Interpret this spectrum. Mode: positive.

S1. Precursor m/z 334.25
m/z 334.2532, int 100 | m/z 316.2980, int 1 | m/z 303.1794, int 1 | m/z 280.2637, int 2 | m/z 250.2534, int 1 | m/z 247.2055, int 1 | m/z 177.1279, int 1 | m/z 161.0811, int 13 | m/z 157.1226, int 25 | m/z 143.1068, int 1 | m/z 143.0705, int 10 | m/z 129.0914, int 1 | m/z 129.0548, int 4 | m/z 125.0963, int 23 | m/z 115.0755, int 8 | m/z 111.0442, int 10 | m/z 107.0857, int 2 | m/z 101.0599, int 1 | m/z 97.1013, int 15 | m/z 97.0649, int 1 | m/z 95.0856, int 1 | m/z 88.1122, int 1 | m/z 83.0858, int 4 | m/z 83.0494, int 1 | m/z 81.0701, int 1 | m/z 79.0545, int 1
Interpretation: By mass alone: 157.1226 C9H17O2+, 129.0548 C6H9O3+, 125.0963 C8H13O+, 115.0755 C6H11O2+, 111.0442 C6H7O2+, 107.0857 C8H11+, 97.1013 C7H13+, 97.0649 C6H9O+, 83.0858 C6H11+, 83.0494 C5H7O+. Formula: undetermined. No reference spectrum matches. It comes off at 593 s.

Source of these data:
Source given for the study: environmental samples
Mass spectrometer: Q Exactive
Sample: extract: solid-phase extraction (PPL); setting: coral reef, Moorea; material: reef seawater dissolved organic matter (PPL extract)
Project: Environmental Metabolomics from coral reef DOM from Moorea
